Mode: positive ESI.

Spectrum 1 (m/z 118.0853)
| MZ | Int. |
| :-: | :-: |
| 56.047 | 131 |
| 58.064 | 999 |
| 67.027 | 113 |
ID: Mass differences fit C2H4O2 to 58.064. Ion formula C5H12NO2+; adduct and structure open. Eluted at 0.1 min.

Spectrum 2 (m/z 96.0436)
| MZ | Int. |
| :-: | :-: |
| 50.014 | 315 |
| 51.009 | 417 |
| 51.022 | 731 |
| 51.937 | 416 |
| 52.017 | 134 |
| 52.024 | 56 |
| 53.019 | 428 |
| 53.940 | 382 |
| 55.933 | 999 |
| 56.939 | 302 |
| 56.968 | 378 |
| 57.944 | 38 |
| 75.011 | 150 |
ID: Mass differences fit CH3NO to 51.022. Tentative composition C5H6NO+. Some main peaks are unassigned, so the spectrum may be mixed. Eluted at 0.5 min.

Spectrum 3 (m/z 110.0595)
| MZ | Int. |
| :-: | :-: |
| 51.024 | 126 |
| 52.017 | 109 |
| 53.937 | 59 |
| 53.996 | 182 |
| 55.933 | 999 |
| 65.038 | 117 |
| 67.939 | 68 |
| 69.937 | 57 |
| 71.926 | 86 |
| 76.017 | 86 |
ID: Mass differences fit CH3NO to 65.038, C4H8 to 53.996. Tentative composition C6H8NO+. Some main peaks are unassigned, so the spectrum may be mixed. Eluted at 0.5 min.

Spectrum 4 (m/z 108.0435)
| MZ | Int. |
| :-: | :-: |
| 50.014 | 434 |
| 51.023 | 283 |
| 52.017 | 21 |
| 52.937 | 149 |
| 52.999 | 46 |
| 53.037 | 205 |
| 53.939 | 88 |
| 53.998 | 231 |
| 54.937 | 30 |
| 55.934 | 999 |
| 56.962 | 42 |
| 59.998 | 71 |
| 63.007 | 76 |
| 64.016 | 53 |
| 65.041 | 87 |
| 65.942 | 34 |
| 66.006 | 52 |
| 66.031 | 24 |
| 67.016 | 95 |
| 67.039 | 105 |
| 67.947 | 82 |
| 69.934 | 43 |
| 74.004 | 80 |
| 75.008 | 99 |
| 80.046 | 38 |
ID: Ion formula C6H6NO+; adduct and structure open. This scan alone may not settle the call. Some main peaks are unassigned, so the spectrum may be mixed. Eluted at 0.5 min.

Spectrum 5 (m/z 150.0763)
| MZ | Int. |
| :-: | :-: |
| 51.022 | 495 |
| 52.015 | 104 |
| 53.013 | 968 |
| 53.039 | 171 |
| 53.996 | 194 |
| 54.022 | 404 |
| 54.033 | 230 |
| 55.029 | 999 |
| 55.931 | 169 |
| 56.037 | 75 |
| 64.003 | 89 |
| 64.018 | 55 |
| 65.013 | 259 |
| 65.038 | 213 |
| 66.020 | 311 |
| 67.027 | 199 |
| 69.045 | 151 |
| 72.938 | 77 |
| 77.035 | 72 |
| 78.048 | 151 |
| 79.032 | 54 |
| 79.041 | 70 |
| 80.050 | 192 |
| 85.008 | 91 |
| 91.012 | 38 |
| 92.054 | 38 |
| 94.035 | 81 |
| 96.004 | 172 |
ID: [M+H]+ of C6H7N5; best candidate, uncertain: 3-methyladenine, Cn1cnc(=N)c2nc[nH]c21. Eluted at 0.5 min.
Structure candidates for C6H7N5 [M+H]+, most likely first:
  0.58 3-methyladenine, Cn1cnc(=N)c2nc[nH]c21
  0.08 CNc1ncnc2nc[nH]c12
  0.34 something else

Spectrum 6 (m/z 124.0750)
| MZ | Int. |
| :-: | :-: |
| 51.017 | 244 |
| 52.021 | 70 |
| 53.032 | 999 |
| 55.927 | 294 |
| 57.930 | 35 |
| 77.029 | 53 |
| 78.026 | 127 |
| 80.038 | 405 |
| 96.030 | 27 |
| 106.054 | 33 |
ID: Ion formula C7H10NO+; adduct and structure open. Some main peaks are unassigned, so the spectrum may be mixed. Eluted at 0.5 min.

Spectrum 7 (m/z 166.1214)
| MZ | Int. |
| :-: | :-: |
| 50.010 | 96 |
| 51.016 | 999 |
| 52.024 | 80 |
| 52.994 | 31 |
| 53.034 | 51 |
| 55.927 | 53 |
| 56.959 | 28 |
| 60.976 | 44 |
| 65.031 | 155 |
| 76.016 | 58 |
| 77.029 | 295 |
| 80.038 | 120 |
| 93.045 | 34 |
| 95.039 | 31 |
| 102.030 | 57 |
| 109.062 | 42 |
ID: Tentative composition C10H16NO+. Some main peaks are unassigned, so the spectrum may be mixed. Eluted at 0.6 min.

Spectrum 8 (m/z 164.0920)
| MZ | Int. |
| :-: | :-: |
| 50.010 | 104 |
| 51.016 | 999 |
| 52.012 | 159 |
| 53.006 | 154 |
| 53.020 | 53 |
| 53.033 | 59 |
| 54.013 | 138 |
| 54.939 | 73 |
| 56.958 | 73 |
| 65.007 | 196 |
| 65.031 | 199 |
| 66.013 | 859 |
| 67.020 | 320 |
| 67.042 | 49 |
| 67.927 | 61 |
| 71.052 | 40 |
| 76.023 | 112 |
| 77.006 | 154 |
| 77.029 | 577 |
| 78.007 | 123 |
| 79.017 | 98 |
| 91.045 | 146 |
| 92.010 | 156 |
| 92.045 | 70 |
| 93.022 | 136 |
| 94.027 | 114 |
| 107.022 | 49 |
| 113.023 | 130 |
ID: Ion formula C7H10N5+; adduct and structure open. This scan alone may not settle the call. Some main peaks are unassigned, so the spectrum may be mixed. Eluted at 0.6 min.

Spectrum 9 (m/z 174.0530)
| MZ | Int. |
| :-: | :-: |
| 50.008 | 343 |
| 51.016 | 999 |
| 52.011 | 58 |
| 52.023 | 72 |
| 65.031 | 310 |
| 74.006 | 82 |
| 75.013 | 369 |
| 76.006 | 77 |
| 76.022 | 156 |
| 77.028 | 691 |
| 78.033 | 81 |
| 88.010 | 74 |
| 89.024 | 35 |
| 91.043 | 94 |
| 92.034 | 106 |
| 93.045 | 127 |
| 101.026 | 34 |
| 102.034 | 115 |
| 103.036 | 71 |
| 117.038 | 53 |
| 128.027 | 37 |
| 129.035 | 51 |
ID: Tentative composition C10H8NO2+. This scan alone may not settle the call. Some main peaks are unassigned, so the spectrum may be mixed. Eluted at 0.6 min.

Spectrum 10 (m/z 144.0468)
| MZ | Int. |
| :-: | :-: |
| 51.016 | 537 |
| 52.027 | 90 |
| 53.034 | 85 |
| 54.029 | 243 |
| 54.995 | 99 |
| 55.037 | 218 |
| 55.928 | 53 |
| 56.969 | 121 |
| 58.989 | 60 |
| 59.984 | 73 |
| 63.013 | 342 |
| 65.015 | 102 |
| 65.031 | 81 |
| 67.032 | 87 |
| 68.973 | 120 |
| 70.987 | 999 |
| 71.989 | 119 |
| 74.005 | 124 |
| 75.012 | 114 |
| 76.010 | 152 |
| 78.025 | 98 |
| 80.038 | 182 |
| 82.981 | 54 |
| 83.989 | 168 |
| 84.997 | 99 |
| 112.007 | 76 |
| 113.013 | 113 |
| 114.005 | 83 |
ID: Tentative composition C6H10NOS+. This scan alone may not settle the call. Some main peaks are unassigned, so the spectrum may be mixed. Eluted at 0.6 min.

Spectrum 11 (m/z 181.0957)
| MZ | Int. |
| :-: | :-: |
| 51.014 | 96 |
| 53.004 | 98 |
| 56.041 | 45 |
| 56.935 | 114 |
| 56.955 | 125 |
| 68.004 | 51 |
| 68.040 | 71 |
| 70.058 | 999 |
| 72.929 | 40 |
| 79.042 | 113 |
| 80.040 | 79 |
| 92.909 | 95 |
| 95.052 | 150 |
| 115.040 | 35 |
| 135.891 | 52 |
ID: Tentative composition C9H13N2O2+. This scan alone may not settle the call. Some main peaks are unassigned, so the spectrum may be mixed. Eluted at 0.6 min.

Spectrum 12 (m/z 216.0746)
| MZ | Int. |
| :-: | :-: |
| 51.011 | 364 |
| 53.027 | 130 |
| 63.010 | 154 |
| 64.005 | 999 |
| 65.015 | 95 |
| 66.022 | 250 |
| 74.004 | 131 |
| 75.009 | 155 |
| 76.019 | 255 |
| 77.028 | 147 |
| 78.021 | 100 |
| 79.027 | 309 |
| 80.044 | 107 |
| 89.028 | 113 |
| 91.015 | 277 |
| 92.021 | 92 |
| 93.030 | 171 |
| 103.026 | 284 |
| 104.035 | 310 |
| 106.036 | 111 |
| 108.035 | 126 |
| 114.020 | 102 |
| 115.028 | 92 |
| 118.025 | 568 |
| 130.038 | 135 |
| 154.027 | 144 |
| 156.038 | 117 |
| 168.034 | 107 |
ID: Tentative composition C11H10N3O2+. This scan alone may not settle the call. Eluted at 0.7 min.

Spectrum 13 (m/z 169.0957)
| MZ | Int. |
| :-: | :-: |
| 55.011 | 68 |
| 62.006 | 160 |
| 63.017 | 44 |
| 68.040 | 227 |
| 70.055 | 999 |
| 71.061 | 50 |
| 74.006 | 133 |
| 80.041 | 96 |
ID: Tentative composition C8H13N2O2+. This scan alone may not settle the call. Some main peaks are unassigned, so the spectrum may be mixed. Eluted at 0.7 min.

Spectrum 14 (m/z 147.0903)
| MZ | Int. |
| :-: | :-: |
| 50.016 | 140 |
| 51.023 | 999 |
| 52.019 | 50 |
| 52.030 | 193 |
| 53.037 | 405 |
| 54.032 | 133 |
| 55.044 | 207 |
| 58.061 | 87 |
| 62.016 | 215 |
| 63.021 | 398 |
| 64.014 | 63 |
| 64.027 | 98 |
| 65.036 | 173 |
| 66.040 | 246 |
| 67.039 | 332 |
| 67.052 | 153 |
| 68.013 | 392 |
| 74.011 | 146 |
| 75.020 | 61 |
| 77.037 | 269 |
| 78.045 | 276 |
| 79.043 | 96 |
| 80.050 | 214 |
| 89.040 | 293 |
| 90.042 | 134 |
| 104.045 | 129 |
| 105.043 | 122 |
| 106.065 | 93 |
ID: Mass differences fit C3H6 to 105.043. Tentative composition C9H11N2+. Eluted at 0.8 min.

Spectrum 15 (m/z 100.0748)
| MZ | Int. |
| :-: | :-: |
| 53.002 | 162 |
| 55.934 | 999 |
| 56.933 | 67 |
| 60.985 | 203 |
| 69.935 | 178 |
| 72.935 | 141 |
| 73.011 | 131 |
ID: Tentative composition C5H10NO+. Some main peaks are unassigned, so the spectrum may be mixed. Eluted at 0.8 min.

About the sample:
Organism or sample type: Antarctic bacteria
Mass spectrometer: Agilent QTOF
Study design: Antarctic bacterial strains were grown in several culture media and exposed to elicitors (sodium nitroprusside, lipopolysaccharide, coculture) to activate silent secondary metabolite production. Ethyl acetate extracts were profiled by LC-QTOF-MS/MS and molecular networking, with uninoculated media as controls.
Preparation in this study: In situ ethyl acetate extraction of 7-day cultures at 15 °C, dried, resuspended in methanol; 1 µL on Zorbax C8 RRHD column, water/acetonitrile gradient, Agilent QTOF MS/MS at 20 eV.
This injection: medium: IMA
Data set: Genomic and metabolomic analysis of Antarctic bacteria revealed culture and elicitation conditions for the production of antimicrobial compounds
Keywords: Metabolome, Antarctic, Bacteria
